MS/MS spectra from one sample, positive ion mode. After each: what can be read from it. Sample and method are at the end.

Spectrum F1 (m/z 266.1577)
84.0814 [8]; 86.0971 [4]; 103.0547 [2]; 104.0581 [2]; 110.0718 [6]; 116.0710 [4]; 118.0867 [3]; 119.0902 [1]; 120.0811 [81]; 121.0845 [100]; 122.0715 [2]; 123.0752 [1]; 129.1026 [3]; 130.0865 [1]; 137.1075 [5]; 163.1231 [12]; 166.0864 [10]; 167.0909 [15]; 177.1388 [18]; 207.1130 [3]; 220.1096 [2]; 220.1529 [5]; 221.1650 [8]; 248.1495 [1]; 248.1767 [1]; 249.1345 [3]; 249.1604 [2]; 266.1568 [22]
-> Tentative composition C14H21N2O3+. The selected precursor is its M+1 isotope peak. Retention 22 s.

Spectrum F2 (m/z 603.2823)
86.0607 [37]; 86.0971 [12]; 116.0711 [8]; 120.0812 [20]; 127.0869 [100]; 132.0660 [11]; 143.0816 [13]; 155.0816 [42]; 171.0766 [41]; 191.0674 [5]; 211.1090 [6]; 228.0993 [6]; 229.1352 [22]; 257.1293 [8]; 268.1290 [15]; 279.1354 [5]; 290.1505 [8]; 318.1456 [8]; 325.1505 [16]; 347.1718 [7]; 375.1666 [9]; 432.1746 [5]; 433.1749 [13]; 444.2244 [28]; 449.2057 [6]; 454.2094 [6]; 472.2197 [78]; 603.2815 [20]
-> Fragments with one fitting formula: 171.0766 C7H11N2O3+, 155.0816 C7H11N2O2+, 143.0816 C6H11N2O2+, 132.0660 C5H10NO3+, 127.0869 C6H11N2O+, 120.0812 C8H10N+, 116.0711 C5H10NO2+, 86.0971 C5H12N+, 86.0607 C4H8NO+. Often a marker: 120.0812 (phenylalanine immonium); isomers are possible. Candidate ion formulas, none certain: C33H39N4O7+, score 0.18; C25H43N6O9S+, score 0.14. Retention 24 s.

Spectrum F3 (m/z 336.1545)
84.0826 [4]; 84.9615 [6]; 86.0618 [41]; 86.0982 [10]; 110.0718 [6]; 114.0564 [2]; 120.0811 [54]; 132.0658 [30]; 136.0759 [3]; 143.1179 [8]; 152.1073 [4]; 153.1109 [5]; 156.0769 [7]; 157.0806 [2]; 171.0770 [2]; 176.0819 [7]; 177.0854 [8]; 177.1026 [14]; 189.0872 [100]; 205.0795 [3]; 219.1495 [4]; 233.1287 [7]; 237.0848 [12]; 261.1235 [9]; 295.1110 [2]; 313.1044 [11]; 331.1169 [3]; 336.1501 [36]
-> Tentative composition C16H22N3O5+. A better scan would help confirm this. Estimated probability 0.61. Retention 25 s.
Annotated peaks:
- 110.0718 C5H8N3+
- 120.0811 C8H10N+
- 132.0658 C5H10NO3+
- 143.1179 C7H15N2O+
- 156.0769 C6H10N3O2+
- 176.0819 C9H10N3O+
- 177.1026 C10H13N2O+
- 189.0872 C7H13N2O4+
- 219.1495 C13H19N2O+
- 233.1287 C13H17N2O2+
- 261.1235 C14H17N2O3+ (C2H5NO2 lost)
Possible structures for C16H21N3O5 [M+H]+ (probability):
- NC(Cc1ccccc1)C(=O)NCC(=O)N1CC(O)CC1C(=O)O (in silico): 0.11
- other: 0.89

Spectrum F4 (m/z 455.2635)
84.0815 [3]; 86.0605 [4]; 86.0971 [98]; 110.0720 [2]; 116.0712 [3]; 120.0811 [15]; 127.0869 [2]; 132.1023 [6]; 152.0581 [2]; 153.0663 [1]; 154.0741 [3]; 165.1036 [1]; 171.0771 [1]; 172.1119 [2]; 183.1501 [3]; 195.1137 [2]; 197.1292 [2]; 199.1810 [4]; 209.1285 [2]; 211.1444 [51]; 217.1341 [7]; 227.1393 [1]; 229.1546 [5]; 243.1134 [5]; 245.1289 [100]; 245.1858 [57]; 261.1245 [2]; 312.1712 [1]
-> Fragments with one fitting formula: 132.1023 C6H14NO2+, 120.0811 C8H10N+, 86.0971 C5H12N+. Often a marker: 86.0971 (leucine or isoleucine immonium); isomers are possible. Retention 27 s.

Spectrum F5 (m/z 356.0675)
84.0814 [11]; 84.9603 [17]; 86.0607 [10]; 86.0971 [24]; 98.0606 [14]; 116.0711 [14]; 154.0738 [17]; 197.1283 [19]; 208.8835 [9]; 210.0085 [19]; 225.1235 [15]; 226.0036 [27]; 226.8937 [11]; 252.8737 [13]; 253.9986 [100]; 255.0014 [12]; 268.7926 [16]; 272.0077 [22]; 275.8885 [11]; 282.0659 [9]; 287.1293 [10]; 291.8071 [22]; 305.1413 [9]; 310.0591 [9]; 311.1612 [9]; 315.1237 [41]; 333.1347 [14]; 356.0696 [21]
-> Neutral losses: C6H10O4 to 210.0085. Fragments with one fitting formula: 116.0711 C5H10NO2+, 98.0606 C5H8NO+, 86.0971 C5H12N+, 86.0607 C4H8NO+, 84.0814 C5H10N+. Often a marker: 86.0971 (leucine or isoleucine immonium); isomers are possible. Retention 29 s.

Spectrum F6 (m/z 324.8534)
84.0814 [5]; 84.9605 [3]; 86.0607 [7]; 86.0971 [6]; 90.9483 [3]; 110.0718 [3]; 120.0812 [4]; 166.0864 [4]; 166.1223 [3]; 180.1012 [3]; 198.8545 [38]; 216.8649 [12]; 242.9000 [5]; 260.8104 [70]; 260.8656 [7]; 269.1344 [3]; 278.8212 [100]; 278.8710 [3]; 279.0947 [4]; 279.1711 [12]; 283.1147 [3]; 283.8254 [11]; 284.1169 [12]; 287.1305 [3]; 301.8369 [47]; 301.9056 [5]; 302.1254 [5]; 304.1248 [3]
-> Reads as inorganic or metal-containing ion. Estimated probability 0.80. Retention 32 s.

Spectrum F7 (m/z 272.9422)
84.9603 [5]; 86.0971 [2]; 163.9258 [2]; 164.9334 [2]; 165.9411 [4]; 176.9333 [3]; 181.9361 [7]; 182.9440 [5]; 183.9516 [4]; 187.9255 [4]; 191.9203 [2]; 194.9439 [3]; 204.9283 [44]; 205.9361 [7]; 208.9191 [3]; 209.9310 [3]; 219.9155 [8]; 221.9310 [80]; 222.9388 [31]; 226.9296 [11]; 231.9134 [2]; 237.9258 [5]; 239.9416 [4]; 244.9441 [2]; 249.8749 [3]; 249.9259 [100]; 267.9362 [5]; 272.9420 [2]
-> Reads as inorganic or metal-containing ion. Estimated probability 0.80. Retention 34 s.

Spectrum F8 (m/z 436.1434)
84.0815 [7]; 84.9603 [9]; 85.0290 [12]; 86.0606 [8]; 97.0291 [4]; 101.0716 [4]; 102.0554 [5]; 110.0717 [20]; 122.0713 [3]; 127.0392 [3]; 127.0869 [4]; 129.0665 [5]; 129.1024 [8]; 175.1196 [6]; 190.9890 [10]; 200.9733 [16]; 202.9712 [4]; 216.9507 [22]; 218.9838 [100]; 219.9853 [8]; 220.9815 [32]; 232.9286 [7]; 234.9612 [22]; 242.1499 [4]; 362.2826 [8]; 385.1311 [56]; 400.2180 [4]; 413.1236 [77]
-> Fragments with one fitting formula: 129.1024 C6H13N2O+, 129.0665 C5H9N2O2+, 110.0717 C5H8N3+, 86.0606 C4H8NO+, 85.0290 C4H5O2+, 84.0815 C5H10N+. Often a marker: 110.0717 (histidine immonium); isomers are possible. Retention 37 s.

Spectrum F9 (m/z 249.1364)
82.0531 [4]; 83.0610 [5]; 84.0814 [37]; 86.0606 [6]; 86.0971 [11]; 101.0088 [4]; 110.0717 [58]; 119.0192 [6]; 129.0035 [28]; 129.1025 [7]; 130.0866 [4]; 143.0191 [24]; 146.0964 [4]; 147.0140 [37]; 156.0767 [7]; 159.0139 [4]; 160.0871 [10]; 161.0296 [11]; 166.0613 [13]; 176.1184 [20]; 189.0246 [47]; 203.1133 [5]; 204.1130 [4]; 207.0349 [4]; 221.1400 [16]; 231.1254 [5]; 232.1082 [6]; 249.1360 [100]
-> Ion C12H17N4O2+, likely [M+H]+ of C12H16N4O2; structure open. Estimated probability 0.83. Retention 37 s.
Annotated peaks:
- 83.0610 C4H7N2+
- 84.0814 C5H10N+
- 86.0606 C4H8NO+
- 86.0971 C5H12N+
- 110.0717 C5H8N3+
- 129.1025 C6H13N2O+
- 130.0866 C6H12NO2+
- 146.0964 C10H12N+
- 156.0767 C6H10N3O2+ (C6H7N lost)
- 160.0871 C9H10N3+ (C3H7NO2 lost)
- 166.0613 C7H8N3O2+ (C5H9N lost)
- 176.1184 C10H14N3+ (C2H3NO2 lost)
- 204.1130 C11H14N3O+ (CH3NO lost)
- 232.1082 C12H14N3O2+ (NH3 lost)
- 249.1360 C12H17N4O2+ precursor

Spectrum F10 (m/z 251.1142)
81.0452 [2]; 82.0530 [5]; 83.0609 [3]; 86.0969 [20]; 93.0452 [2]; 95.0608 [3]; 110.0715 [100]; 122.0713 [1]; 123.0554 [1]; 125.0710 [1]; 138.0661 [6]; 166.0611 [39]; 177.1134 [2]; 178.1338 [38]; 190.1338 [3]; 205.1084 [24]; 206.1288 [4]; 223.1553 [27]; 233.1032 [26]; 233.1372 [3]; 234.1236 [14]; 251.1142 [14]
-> Ion C11H15N4O3+, likely [M+H]+ of C11H14N4O3; structure open. Likely class: Carboxylic acids and derivatives. Estimated probability 0.83. Retention 39 s.
Annotated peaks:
- 86.0969 C5H12N+
- 110.0715 C5H8N3+
- 138.0661 C6H8N3O+
- 166.0611 C7H8N3O2+ (C4H7NO lost)
- 205.1084 C10H13N4O+ (CH2O2 lost)
- 233.1032 C11H13N4O2+ (H2O lost)
- 251.1142 C11H15N4O3+ precursor

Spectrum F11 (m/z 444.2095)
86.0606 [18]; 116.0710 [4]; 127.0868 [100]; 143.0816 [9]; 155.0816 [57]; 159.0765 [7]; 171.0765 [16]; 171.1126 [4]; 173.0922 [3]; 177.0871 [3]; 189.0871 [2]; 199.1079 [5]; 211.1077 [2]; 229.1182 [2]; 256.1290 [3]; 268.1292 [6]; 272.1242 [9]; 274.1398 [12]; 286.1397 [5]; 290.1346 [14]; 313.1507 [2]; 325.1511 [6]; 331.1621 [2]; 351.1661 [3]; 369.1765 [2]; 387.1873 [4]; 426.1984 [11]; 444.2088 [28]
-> Ion C18H30N5O8+, likely [M+H]+ of C18H29N5O8; structure open. Estimated probability 0.78. Retention 49 s.
Annotated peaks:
- 86.0606 C4H8NO+
- 116.0710 C5H10NO2+
- 127.0868 C6H11N2O+
- 143.0816 C6H11N2O2+
- 155.0816 C7H11N2O2+
- 159.0765 C6H11N2O3+
- 171.0765 C7H11N2O3+
- 171.1126 C8H15N2O2+
- 199.1079 C9H15N2O3+
- 268.1292 C12H18N3O4+
- 272.1242 C11H18N3O5+
- 274.1398 C11H20N3O5+
- 286.1397 C12H20N3O5+
- 290.1346 C11H20N3O6+
- 325.1511 C14H21N4O5+
- 387.1873 C16H27N4O7+ (C2H3NO lost)
- 426.1984 C18H28N5O7+ (H2O lost)
- 444.2088 C18H30N5O8+ precursor

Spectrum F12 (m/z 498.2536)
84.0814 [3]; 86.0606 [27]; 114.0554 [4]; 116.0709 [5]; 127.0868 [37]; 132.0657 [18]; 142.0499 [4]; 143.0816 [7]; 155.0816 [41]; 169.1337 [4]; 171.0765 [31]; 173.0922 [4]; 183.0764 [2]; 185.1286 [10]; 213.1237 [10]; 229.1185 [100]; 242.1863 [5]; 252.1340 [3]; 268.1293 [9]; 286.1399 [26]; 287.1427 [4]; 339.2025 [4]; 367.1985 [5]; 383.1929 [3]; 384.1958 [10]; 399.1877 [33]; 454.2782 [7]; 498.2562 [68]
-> Fragments with one fitting formula: 171.0765 C7H11N2O3+, 155.0816 C7H11N2O2+, 143.0816 C6H11N2O2+, 132.0657 C5H10NO3+, 127.0868 C6H11N2O+, 116.0709 C5H10NO2+, 86.0606 C4H8NO+. Retention 56 s.

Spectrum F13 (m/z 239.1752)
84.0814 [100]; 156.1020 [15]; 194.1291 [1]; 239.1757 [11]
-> Ion C13H23N2O2+, likely [M+H]+ of C13H22N2O2; structure open. Estimated probability 0.81. Retention 61 s.
Annotated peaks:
- 84.0814 C5H10N+
- 156.1020 C8H14NO2+ (C5H9N lost)
- 239.1757 C13H23N2O2+ precursor

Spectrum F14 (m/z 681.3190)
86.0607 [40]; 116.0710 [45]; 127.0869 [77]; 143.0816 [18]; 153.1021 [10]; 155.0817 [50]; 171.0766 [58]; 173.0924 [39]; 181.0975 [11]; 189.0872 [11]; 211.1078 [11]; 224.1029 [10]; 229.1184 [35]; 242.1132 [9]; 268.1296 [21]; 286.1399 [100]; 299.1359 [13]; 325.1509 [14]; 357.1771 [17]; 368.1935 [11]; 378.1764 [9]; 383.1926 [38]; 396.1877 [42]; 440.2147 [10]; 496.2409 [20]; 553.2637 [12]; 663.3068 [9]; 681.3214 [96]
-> Tentative composition C29H45N8O11+. A better scan would help confirm this. Estimated probability 0.71. Retention 62 s.
Annotated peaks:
- 86.0607 C4H8NO+
- 116.0710 C5H10NO2+
- 127.0869 C6H11N2O+
- 143.0816 C6H11N2O2+
- 153.1021 C8H13N2O+
- 155.0817 C7H11N2O2+
- 171.0766 C7H11N2O3+
- 173.0924 C7H13N2O3+
- 181.0975 C9H13N2O2+
- 189.0872 C7H13N2O4+
- 211.1078 C10H15N2O3+
- 224.1029 C10H14N3O3+
- 229.1184 C10H17N2O4+
- 242.1132 C10H16N3O4+
- 268.1296 C12H18N3O4+
- 286.1399 C12H20N3O5+
- 368.1935 C16H26N5O5+
- 496.2409 C22H34N5O8+
- 681.3214 C29H45N8O11+ precursor

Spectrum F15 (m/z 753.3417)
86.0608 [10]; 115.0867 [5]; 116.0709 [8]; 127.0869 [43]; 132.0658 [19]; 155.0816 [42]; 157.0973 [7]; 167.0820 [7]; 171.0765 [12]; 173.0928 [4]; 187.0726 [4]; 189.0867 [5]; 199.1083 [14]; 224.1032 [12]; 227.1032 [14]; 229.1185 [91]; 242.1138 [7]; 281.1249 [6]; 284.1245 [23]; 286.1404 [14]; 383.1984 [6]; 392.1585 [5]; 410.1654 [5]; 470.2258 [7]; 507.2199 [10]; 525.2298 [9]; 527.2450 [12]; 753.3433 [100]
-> Fragments with one fitting formula: 171.0765 C7H11N2O3+, 167.0820 C8H11N2O2+, 157.0973 C7H13N2O2+, 155.0816 C7H11N2O2+, 132.0658 C5H10NO3+, 127.0869 C6H11N2O+, 116.0709 C5H10NO2+, 115.0867 C5H11N2O+. Retention 64 s.

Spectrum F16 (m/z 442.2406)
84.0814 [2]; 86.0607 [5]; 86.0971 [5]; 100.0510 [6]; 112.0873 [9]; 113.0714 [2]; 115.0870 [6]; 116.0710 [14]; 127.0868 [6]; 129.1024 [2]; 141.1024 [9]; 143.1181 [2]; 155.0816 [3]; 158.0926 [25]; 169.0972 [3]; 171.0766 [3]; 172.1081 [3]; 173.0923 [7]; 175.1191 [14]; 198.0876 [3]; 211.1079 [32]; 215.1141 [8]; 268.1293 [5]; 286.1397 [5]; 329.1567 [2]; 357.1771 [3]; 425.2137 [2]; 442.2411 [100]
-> Fragments with one fitting formula: 173.0923 C7H13N2O3+, 172.1081 C7H14N3O2+, 171.0766 C7H11N2O3+, 169.0972 C8H13N2O2+, 158.0926 C6H12N3O2+, 155.0816 C7H11N2O2+, 143.1181 C7H15N2O+, 141.1024 C7H13N2O+, 129.1024 C6H13N2O+, 127.0868 C6H11N2O+, 116.0710 C5H10NO2+, 115.0870 C5H11N2O+, 113.0714 C5H9N2O+, 112.0873 C5H10N3+, 100.0510 C3H6N3O+, 86.0971 C5H12N+, 86.0607 C4H8NO+, 84.0814 C5H10N+. Retention 72 s.

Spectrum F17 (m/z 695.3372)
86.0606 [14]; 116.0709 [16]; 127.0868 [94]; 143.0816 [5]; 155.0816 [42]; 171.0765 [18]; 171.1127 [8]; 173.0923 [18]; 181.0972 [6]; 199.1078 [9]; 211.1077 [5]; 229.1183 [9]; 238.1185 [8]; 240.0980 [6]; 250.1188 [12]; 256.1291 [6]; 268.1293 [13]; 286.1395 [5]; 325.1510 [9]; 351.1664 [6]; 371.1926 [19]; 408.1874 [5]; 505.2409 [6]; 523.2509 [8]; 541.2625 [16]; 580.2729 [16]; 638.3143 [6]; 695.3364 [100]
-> Fragments with one fitting formula: 173.0923 C7H13N2O3+, 171.1127 C8H15N2O2+, 171.0765 C7H11N2O3+, 155.0816 C7H11N2O2+, 143.0816 C6H11N2O2+, 127.0868 C6H11N2O+, 116.0709 C5H10NO2+, 86.0606 C4H8NO+. Retention 74 s.

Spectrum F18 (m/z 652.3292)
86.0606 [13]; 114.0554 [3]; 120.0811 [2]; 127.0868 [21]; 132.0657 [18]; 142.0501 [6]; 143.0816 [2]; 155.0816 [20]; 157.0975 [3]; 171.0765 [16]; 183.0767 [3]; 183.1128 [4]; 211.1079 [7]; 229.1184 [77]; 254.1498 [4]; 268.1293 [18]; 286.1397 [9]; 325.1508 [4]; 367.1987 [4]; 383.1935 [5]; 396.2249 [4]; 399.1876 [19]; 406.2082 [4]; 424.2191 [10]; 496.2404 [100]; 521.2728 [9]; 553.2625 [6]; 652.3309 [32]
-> Ion C29H46N7O10+, likely [M+H]+ of C29H45N7O10; structure open. Estimated probability 0.77. Retention 74 s.
Annotated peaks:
- 86.0606 C4H8NO+
- 127.0868 C6H11N2O+
- 132.0657 C5H10NO3+
- 142.0501 C6H8NO3+
- 155.0816 C7H11N2O2+
- 171.0765 C7H11N2O3+
- 211.1079 C10H15N2O3+
- 229.1184 C10H17N2O4+
- 254.1498 C12H20N3O3+
- 268.1293 C12H18N3O4+
- 286.1397 C12H20N3O5+
- 367.1987 C17H27N4O5+
- 383.1935 C17H27N4O6+
- 399.1876 C17H27N4O7+
- 496.2404 C22H34N5O8+
- 521.2728 C24H37N6O7+
- 553.2625 C24H37N6O9+ (C5H9NO lost)
- 652.3309 C29H46N7O10+ precursor

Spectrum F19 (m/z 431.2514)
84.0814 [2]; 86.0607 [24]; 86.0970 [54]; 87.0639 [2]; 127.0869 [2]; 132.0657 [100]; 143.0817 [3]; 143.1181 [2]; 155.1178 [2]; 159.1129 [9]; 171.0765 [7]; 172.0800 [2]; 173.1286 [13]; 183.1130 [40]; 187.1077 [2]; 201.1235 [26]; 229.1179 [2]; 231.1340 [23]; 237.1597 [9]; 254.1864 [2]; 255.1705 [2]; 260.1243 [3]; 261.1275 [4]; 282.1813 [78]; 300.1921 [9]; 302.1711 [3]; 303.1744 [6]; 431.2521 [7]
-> Ion C19H35N4O7+, likely [M+H]+ of C19H34N4O7; structure open. Likely class: Carboxylic acids and derivatives. Estimated probability 0.79. Retention 78 s.
Annotated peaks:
- 86.0607 C4H8NO+
- 86.0970 C5H12N+
- 132.0657 C5H10NO3+
- 159.1129 C7H15N2O2+
- 171.0765 C7H11N2O3+
- 173.1286 C8H17N2O2+
- 183.1130 C9H15N2O2+
- 201.1235 C9H17N2O3+
- 231.1340 C10H19N2O4+
- 237.1597 C13H21N2O2+
- 282.1813 C14H24N3O3+
- 300.1921 C14H26N3O4+
- 431.2521 C19H35N4O7+ precursor

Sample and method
Sample origin: Alteromonas
MS platform: Q Exactive
Medium: iron-supplemented medium
Method: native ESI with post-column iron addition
Extract: PPL SPE, not acidified
Genotype: wild type
Project: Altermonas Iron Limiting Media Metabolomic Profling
